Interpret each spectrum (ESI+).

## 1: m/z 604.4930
(369.3500; 100) C27H45+ / (604.4851; 16) / (587.4682; 7) C37H63O5+ loss of NH3 / (587.3287; 4) / (385.3463; 4) / (203.1801; 3) / (243.2070; 2) / (506.3548; 2) / (175.1490; 2) / (587.4330; 2)
Identity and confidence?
Best ion formula, uncertain: C37H66NO5+. This scan alone may not settle the call. (p = 0.75). Elutes at 5.3 min.

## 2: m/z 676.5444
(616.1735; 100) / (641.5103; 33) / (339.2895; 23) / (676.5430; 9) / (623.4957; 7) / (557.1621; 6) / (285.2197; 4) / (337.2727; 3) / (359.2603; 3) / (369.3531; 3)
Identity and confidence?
Best ion formula, uncertain: C41H74NO6+. Elutes at 6.1 min.

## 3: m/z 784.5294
(219.1743; 100) C15H23O+ / (369.3509; 36) / (184.0734; 19) / (766.5612; 11) / (767.5246; 10) / (767.5585; 6) / (399.1960; 4) C27H27O3+ / (381.1938; 4) / (383.3298; 4) / (367.3380; 4)
Identity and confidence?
[M+H]+ of C48H69N3O6; best candidate, uncertain: Irganox 3114, CC(C)(C)c1cc(Cn2c(=O)n(Cc3cc(C(C)(C)C)c(O)c(C(C)(C)C)c3)c(=O)n(Cc3cc(C(C)(C)C)c(O)c(C(C)(C)C)c3)c2=O)cc(C(C)(C)C)c1O. This scan alone may not settle the call. (p = 0.54). Elutes at 5.7 min.
Chance of each structure for C48H69N3O6 [M+H]+: Irganox 3114, CC(C)(C)c1cc(Cn2c(=O)n(Cc3cc(C(C)(C)C)c(O)c(C(C)(C)C)c3)c(=O)n(Cc3cc(C(C)(C)C)c(O)c(C(C)(C)C)c3)c2=O)cc(C(C)(C)C)c1O, p=0.54; other, p=0.46

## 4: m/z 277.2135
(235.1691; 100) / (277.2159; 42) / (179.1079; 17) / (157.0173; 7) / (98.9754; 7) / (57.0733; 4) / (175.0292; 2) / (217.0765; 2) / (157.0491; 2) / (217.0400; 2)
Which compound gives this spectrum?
Candidate ion formulas, none certain: C18H29O2+, score 0.40. Mass differences fit C3H6 to 235.1691. Elutes at 5.3 min.

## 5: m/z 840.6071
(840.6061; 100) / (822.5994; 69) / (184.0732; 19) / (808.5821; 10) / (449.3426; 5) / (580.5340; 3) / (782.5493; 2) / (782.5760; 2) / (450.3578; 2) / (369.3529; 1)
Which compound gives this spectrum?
Mass differences fit H2O to 822.5994, CH4O to 808.5821. Elutes at 5.7 min.

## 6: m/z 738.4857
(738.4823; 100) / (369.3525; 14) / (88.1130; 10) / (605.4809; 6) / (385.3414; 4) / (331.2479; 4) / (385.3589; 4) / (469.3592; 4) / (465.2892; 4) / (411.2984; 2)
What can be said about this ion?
Low-mass fragments fit 88.1130 C5H14N+. Elutes at 5.5 min.

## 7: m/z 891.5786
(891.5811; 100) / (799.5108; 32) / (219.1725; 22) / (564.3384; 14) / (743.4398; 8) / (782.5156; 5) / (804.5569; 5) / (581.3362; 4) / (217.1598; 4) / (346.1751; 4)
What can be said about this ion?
Best ion formula, uncertain: C46H85NO13P+. The selected precursor is its M+1 isotope peak. (p = 0.72). Elutes at 5.4 min.

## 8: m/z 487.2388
(417.1601; 100) C19H31O6P2+ loss of C5H10 / (487.2405; 32) C24H41O6P2+ (precursor) / (147.0220; 13) / (305.0459; 11) / (361.0981; 11) C15H23O6P2+ / (229.0024; 9) C5H11O6P2+ / (165.0313; 8) / (88.1111; 7) / (147.1164; 5) C11H15+ / (210.9933; 3)
What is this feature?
Likely formula C24H40O6P2 ([M+H]+, ion C24H41O6P2+). (p = 0.77). Elutes at 5.2 min.
Chance of each structure for C24H40O6P2 [M+H]+: CC(C)(C)COP1OCC2(CO1)COP(Oc1ccc(C(C)(C)C)cc1C(C)(C)C)OC2 (in silico), p=0.20; other, p=0.80

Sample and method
Source: Rattus norvegicus
Study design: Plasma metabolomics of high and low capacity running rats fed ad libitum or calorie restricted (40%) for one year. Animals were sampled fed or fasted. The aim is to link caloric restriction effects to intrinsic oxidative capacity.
Genotype: low capacity runner
Treatment: caloric restriction 40%
Feeding state: Fast
Material: plasma
Method: reversed phase LC-QTOF
Time: 52 weeks of diet
Title: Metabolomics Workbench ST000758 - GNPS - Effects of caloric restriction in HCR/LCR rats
